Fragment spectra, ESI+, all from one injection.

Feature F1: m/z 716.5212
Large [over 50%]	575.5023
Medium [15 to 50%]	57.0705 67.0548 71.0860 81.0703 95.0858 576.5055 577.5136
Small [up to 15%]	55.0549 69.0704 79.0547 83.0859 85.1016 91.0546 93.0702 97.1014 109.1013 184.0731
Composition C39H75NO8P+; not identified further. Likely class: Glycerophospholipids. Confidence 1.00. RT = 4.6 min.
Annotated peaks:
- m/z 184.0731 C5H15NO4P+
- m/z 109.1013 C8H13+
- m/z 97.1014 C7H13+
- m/z 95.0858 C7H11+
- m/z 93.0702 C7H9+
- m/z 91.0546 C7H7+
- m/z 85.1016 C6H13+
- m/z 83.0859 C6H11+
- m/z 81.0703 C6H9+
- m/z 79.0547 C6H7+
- m/z 71.0860 C5H11+
- m/z 69.0704 C5H9+
- m/z 67.0548 C5H7+
- m/z 57.0705 C4H9+
- m/z 55.0549 C4H7+

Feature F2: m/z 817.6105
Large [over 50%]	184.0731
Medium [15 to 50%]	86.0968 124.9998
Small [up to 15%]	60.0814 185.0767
By mass alone: 86.0968 C5H12N+, 60.0814 C3H10N+. RT = 4.4 min

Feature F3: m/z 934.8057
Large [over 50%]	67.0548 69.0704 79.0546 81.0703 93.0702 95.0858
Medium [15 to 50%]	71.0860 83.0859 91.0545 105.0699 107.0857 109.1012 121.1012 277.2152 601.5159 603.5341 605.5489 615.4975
By mass alone: 121.1012 C9H13+, 109.1012 C8H13+, 107.0857 C8H11+, 105.0699 C8H9+, 95.0858 C7H11+, 93.0702 C7H9+, 91.0545 C7H7+, 83.0859 C6H11+, 81.0703 C6H9+, 79.0546 C6H7+, 71.0860 C5H11+, 69.0704 C5H9+, 67.0548 C5H7+. Commonly read as 91.0545 (benzyl or tropylium), though other structures fit. RT = 4.6 min

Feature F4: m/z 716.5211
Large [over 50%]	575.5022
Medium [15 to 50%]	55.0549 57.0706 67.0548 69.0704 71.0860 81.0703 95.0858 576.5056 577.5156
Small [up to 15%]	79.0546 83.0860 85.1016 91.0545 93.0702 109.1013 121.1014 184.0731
Composition C39H75NO8P+; not identified further. Likely class: Glycerophospholipids. Confidence 1.00. RT = 4.2 min.
Annotated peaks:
- m/z 184.0731 C5H15NO4P+
- m/z 121.1014 C9H13+
- m/z 109.1013 C8H13+
- m/z 95.0858 C7H11+
- m/z 93.0702 C7H9+
- m/z 91.0545 C7H7+
- m/z 85.1016 C6H13+
- m/z 83.0860 C6H11+
- m/z 81.0703 C6H9+
- m/z 79.0546 C6H7+
- m/z 71.0860 C5H11+
- m/z 69.0704 C5H9+
- m/z 67.0548 C5H7+
- m/z 57.0706 C4H9+
- m/z 55.0549 C4H7+

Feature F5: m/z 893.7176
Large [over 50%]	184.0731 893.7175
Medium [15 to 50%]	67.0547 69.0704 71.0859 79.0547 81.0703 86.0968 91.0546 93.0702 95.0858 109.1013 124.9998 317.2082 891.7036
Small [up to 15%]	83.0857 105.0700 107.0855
By mass alone: 109.1013 C8H13+, 107.0855 C8H11+, 105.0700 C8H9+, 95.0858 C7H11+, 93.0702 C7H9+, 91.0546 C7H7+, 86.0968 C5H12N+, 83.0857 C6H11+, 81.0703 C6H9+, 79.0547 C6H7+, 71.0859 C5H11+, 69.0704 C5H9+, 67.0547 C5H7+. Commonly read as 91.0546 (benzyl or tropylium), though other structures fit. RT = 4.3 min

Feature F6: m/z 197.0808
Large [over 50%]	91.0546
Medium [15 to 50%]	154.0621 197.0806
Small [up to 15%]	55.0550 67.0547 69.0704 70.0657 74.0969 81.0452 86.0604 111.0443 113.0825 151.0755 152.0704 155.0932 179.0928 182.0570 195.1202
By mass alone: 111.0443 C6H7O2+, 91.0546 C7H7+, 86.0604 C4H8NO+, 81.0452 C4H5N2+, 69.0704 C5H9+, 67.0547 C5H7+. Commonly read as 91.0546 (benzyl or tropylium), though other structures fit. RT = 4.4 min

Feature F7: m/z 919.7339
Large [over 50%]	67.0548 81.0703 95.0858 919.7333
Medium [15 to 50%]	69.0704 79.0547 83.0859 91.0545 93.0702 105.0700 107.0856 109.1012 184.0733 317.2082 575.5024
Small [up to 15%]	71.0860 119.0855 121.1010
By mass alone: 121.1010 C9H13+, 119.0855 C9H11+, 109.1012 C8H13+, 107.0856 C8H11+, 105.0700 C8H9+, 95.0858 C7H11+, 93.0702 C7H9+, 91.0545 C7H7+, 83.0859 C6H11+, 81.0703 C6H9+, 79.0547 C6H7+, 71.0860 C5H11+, 69.0704 C5H9+, 67.0548 C5H7+. Commonly read as 91.0545 (benzyl or tropylium), though other structures fit. RT = 4.3 min

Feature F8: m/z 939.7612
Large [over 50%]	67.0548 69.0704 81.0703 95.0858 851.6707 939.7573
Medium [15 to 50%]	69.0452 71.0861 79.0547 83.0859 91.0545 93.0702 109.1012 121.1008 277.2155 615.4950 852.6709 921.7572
By mass alone: 109.1012 C8H13+, 95.0858 C7H11+, 93.0702 C7H9+, 91.0545 C7H7+, 83.0859 C6H11+, 81.0703 C6H9+, 79.0547 C6H7+, 71.0861 C5H11+, 69.0704 C5H9+, 69.0452 C3H5N2+, 67.0548 C5H7+. Commonly read as 91.0545 (benzyl or tropylium), though other structures fit. RT = 4.4 min

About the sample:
Mass spectrometer: Q Exactive Plus
This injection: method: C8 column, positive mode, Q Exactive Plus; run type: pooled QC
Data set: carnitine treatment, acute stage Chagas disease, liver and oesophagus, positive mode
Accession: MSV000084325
